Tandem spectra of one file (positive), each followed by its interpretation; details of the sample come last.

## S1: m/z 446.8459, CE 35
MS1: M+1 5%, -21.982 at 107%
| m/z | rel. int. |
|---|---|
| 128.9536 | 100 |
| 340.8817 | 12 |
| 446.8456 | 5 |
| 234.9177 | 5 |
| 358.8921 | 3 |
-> Reads as inorganic or metal-containing ion. Retention 20.0 min.

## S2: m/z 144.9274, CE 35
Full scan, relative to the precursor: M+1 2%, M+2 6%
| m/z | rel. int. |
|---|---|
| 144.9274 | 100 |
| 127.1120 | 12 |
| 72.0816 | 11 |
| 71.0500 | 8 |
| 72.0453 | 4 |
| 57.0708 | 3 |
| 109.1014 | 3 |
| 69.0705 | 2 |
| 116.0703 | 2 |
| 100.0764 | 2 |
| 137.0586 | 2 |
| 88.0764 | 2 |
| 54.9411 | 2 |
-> No annotation. Retention 20.4 min.

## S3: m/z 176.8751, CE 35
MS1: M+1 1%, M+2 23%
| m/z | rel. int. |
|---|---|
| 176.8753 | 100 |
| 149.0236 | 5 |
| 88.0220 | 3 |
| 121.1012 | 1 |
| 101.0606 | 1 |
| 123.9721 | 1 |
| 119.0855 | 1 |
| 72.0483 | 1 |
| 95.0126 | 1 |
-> No annotation. Retention 20.4 min.

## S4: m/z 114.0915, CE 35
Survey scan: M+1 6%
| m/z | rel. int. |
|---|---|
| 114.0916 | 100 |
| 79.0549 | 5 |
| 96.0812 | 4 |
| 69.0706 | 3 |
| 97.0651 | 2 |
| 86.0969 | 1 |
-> [M+H]+ of C6H11NO, probably Caprolactam, OC1=NCCCCC1. Retention 20.5 min.
Assigned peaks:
114.0916 = precursor
97.0651 = C6H9O+ loss of NH3
96.0812 = C6H10N+ loss of H2O
86.0969 = C5H12N+ loss of CO
79.0549 = C6H7+ loss of H2O + NH3
69.0706 = C5H9+ loss of CH3NO
Structure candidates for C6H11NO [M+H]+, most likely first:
Caprolactam, OC1=NCCCCC1 0.71
not listed 0.29

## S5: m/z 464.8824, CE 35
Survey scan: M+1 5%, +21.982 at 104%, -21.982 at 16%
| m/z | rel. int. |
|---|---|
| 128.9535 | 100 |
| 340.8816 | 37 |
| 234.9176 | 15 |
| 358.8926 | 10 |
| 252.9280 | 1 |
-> Reads as inorganic or metal-containing ion. Retention 20.1 min.

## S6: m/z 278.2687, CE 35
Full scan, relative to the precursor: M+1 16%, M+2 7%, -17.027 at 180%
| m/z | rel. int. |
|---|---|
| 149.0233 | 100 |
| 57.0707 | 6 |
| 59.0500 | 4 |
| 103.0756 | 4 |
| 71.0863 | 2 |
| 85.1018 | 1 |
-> Composition C15H36NO3+; not identified further. Another ion of the same compound would help confirm this. Retention 20.5 min.

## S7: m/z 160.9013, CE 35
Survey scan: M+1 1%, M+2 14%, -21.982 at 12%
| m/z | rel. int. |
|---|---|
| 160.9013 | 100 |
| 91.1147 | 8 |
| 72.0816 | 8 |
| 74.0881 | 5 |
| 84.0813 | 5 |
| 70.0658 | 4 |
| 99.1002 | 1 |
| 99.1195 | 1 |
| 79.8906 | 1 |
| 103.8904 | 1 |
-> Not annotated. Retention 20.6 min.

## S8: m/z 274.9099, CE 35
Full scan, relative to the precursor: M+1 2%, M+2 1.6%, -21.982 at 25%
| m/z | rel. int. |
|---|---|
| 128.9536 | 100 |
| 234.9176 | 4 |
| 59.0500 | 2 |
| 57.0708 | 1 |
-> Reads as inorganic or metal-containing ion. Retention 20.0 min.

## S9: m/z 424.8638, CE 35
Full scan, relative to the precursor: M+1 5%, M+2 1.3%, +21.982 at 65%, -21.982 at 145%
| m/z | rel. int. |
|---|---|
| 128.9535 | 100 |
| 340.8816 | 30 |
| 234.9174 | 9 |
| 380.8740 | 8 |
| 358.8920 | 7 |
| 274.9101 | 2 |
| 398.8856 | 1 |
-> Reads as inorganic or metal-containing ion. Retention 20.0 min.

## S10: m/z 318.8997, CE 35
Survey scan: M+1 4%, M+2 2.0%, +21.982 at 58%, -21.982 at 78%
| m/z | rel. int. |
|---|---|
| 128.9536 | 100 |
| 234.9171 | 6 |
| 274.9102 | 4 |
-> Reads as inorganic or metal-containing ion. This scan alone may not settle the call. Retention 20.0 min.

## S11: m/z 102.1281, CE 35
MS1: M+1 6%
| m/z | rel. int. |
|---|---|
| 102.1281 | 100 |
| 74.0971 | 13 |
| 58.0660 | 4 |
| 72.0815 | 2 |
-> [M+H]+ of C6H15N, probably Triethylamine, CCN(CC)CC. Retention 20.5 min.
Assigned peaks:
102.1281 = precursor
74.0971 = C4H12N+ loss of C2H4
72.0815 = C4H10N+ loss of C2H6
58.0660 = C3H8N+ loss of C3H8
Structure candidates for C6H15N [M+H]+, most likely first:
Triethylamine, CCN(CC)CC 0.77
not listed 0.23

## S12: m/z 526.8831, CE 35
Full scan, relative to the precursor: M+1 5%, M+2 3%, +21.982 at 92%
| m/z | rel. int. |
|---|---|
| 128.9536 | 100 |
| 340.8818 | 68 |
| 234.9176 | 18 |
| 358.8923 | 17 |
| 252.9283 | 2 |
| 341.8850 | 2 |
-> Reads as inorganic or metal-containing ion. Retention 20.0 min.

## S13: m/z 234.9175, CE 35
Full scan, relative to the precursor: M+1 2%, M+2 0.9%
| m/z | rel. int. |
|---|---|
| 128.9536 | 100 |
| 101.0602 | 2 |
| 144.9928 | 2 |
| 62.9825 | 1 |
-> Reads as inorganic or metal-containing ion. Retention 20.3 min.

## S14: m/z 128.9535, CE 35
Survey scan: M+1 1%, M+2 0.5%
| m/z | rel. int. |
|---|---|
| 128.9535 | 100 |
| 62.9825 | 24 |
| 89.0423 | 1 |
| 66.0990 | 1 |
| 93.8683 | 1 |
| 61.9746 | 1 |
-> Reads as inorganic or metal-containing ion. Retention 20.1 min.

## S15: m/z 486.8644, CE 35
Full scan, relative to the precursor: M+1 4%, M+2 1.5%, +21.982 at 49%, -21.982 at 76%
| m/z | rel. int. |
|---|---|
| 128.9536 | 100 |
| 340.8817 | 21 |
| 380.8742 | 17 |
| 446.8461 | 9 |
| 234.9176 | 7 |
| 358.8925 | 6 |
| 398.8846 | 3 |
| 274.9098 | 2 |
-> Reads as inorganic or metal-containing ion. Retention 20.0 min.

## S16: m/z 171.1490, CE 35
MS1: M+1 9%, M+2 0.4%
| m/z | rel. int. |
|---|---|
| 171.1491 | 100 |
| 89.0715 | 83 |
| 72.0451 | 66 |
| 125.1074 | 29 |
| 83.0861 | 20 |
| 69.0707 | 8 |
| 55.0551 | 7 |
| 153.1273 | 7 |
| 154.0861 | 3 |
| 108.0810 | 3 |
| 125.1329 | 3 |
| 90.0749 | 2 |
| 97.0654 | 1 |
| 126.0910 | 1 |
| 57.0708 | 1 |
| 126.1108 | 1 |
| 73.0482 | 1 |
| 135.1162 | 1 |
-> Likely formula C9H18N2O ([M+H]+, ion C9H19N2O+). Retention 20.3 min.
Assigned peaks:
171.1491 = precursor
125.1074 = C7H13N2+ loss of C2H6O
89.0715 = C3H9N2O+ loss of C6H10
83.0861 = C6H11+ loss of C3H8N2O
72.0451 = C3H6NO+ loss of C6H13N
69.0707 = C5H9+
55.0551 = C4H7+
Structure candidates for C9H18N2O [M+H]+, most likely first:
3-Cyclohexyl-1,1-dimethylurea, CN(C)C(=O)NC1CCCCC1 0.27
not listed 0.73

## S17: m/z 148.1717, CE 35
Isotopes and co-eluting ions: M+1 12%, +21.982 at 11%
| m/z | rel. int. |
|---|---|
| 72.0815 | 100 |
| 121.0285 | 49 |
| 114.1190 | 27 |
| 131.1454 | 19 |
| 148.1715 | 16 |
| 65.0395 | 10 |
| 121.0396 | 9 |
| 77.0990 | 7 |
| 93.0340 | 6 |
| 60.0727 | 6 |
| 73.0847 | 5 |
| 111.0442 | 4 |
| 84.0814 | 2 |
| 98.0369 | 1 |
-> [M+H]+ of C7H19N3, probably spermidine, NCCCCNCCCN. The selected precursor is its M+2 isotope peak. Retention 20.4 min.

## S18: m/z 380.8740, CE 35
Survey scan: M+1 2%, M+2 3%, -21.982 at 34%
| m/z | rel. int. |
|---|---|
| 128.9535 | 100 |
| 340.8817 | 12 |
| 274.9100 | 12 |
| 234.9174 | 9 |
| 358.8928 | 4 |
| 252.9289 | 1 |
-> Reads as inorganic or metal-containing ion. Retention 20.0 min.

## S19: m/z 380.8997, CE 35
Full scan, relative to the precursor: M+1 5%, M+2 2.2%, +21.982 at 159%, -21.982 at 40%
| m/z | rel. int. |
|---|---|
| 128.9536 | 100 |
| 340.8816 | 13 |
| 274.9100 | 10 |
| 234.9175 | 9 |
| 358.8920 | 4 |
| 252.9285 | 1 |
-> Reads as inorganic or metal-containing ion. Retention 20.0 min.

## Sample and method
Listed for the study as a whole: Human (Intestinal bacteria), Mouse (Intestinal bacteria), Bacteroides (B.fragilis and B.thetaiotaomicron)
Instrument: Thermo Q-Exactive HF
Preparation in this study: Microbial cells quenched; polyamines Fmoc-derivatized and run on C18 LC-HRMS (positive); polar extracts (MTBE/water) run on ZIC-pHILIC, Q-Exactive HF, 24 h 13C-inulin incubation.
Time: 24 h
Material: microbial cells
Method: HILIC-HRMS
Treatment: 13C-labelled inulin tracer
Sample metadata: sample source: Human feces
Title: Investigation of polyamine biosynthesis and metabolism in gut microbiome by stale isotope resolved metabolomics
